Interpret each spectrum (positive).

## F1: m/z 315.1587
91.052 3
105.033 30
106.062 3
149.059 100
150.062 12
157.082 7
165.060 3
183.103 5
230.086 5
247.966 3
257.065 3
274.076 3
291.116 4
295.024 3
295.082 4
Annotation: Ion formula probably C19H23O4+. This ion alone may not settle the call. Observed at 1.3 min.
Peak formulas, by exact mass: m/z 105.033 C7H5O+; m/z 149.059 C9H9O2+

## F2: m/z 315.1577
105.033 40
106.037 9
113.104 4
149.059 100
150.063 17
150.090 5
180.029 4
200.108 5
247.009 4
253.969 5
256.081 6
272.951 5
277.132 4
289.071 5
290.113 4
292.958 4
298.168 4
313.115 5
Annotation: Ion formula probably C19H23O4+. This ion alone may not settle the call. Observed at 1.8 min.
Peak formulas, by exact mass: m/z 105.033 C7H5O+; m/z 149.059 C9H9O2+

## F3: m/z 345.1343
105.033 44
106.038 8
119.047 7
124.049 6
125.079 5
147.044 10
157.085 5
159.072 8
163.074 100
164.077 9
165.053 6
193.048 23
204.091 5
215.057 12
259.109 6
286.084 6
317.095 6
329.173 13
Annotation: Ion formula probably C19H21O6+. Observed at 2.1 min.
Peak formulas, by exact mass: m/z 105.033 C7H5O+; m/z 119.047 C8H7O+; m/z 147.044 C9H7O2+; m/z 157.085 C8H13O3+; m/z 163.074 C10H11O2+; m/z 165.053 C9H9O3+; m/z 193.048 C10H9O4+

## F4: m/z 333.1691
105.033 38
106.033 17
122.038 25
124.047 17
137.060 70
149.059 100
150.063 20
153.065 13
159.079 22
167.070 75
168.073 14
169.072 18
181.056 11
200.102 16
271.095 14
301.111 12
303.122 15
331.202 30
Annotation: Ion formula probably C19H25O5+. Observed at 2.1 min.
Peak formulas, by exact mass: m/z 105.033 C7H5O+; m/z 137.060 C8H9O2+; m/z 149.059 C9H9O2+; m/z 159.079 C11H11O+; m/z 167.070 C9H11O3+; m/z 271.095 C16H15O4+; m/z 303.122 C17H19O5+

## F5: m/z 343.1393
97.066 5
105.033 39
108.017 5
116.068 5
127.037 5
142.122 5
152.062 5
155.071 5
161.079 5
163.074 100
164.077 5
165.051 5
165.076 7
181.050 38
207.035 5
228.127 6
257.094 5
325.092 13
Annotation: Ion formula probably C16H23O8+. This ion alone may not settle the call. Observed at 2.1 min.
Peak formulas, by exact mass: m/z 97.066 C6H9O+; m/z 105.033 C7H5O+; m/z 127.037 C6H7O3+; m/z 161.079 C7H13O4+; m/z 163.074 C10H11O2+; m/z 181.050 C9H9O4+

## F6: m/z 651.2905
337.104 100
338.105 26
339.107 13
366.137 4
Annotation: Ion formula probably C38H44NaO8+. This ion alone may not settle the call. Observed at 0.9 min.

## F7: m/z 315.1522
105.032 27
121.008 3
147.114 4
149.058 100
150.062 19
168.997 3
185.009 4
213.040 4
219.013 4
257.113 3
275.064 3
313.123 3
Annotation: Ion formula probably C17H24NaO4+. Observed at 1.6 min.
Peak formulas, by exact mass: m/z 149.058 C9H9O2+
Possible structures for C17H24O4 [M+Na]+ (probability): 19% 2-octanoyloxyethyl benzoate, CCCCCCCC(=O)OCCOC(=O)c1ccccc1; 5% 2-(2-ethylhexanoyloxy)ethyl benzoate, CCCCC(CC)C(=O)OCCOC(=O)c1ccccc1; 76% something else

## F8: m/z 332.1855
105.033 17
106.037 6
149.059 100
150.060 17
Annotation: Ion formula probably C19H26NO4+. A better scan would help confirm this. Observed at 0.9 min.
Peak formulas, by exact mass: m/z 105.033 C7H5O+; m/z 149.059 C9H9O2+

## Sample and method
Organism: Homo sapiens
Acquired on: maXis
Study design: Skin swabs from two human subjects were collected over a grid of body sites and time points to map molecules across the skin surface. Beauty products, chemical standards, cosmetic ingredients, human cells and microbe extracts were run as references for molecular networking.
Material: skin swab
Title: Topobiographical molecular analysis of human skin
